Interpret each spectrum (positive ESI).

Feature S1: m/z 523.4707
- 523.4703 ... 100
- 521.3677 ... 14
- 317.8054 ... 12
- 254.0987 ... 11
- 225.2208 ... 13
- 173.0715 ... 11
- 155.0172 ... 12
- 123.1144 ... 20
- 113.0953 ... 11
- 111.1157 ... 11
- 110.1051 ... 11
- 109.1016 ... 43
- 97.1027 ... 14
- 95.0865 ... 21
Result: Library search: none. No formula scored well. Fragments with one fitting formula: 111.1157 C8H15+, 97.1027 C7H13+, 95.0865 C7H11+. Eluted at 14.7 min.

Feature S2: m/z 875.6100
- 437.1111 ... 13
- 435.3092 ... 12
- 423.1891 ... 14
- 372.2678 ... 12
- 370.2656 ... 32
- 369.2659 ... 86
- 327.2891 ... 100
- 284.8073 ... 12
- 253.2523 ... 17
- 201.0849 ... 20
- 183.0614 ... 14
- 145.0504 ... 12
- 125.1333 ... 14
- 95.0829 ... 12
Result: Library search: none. No formula scored well. Fragments with one fitting formula: 125.1333 C9H17+. Eluted at 15.3 min.

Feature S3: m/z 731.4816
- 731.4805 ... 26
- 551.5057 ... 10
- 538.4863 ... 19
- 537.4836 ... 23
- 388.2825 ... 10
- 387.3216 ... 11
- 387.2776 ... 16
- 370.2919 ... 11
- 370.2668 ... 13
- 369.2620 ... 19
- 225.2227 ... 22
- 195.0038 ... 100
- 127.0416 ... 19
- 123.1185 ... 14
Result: Best ion formula, uncertain: C37H73NaO10P+. Eluted at 15.6 min.
Peaks: m/z 123.1185 C9H15+; m/z 225.2227 C15H29O+; m/z 731.4805 C37H73NaO10P+ (precursor)

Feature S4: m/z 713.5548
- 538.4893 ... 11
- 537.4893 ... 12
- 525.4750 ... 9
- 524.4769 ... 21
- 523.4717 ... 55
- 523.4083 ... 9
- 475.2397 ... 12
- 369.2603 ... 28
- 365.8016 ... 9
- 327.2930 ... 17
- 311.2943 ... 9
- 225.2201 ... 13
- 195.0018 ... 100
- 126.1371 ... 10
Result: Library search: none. No formula scored well. Eluted at 15.6 min.

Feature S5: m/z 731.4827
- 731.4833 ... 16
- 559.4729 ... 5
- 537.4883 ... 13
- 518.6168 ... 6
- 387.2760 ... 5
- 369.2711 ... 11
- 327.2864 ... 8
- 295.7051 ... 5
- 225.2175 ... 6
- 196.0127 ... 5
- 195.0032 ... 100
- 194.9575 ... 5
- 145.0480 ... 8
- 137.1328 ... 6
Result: Likely formula C37H73O10P ([M+Na]+, ion C37H73NaO10P+). Class: Glycerophospholipids. (p = 0.74). Eluted at 18.4 min.
Peaks: m/z 137.1328 C10H17+; m/z 327.2864 C20H39O3+; m/z 731.4833 C37H73NaO10P+ (precursor)

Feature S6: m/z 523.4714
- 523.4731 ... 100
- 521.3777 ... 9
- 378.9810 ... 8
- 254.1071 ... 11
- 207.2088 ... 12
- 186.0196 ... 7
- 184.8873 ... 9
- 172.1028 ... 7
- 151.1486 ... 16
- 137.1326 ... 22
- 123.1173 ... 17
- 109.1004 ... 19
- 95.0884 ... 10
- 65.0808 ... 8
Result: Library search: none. No formula scored well. Eluted at 18.9 min.

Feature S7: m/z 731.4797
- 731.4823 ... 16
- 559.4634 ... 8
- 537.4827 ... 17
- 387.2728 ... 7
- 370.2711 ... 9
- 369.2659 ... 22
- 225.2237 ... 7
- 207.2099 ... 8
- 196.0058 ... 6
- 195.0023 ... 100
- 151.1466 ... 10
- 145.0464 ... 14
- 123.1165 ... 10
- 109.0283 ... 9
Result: Best ion formula, uncertain: C37H73NaO10P+. (p = 0.57). Eluted at 19.4 min.
Peaks: m/z 109.0283 C6H5O2+; m/z 123.1165 C9H15+; m/z 145.0464 C4H10NaO4+; m/z 195.0023 C3H9NaO6P+; m/z 225.2237 C15H29O+; m/z 731.4823 C37H73NaO10P+ (precursor)

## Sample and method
MS platform: maXis
Study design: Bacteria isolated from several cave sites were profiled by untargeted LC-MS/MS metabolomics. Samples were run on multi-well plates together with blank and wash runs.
This injection: run type: blank
Title: Cave Bacteria Metabolic Profiling
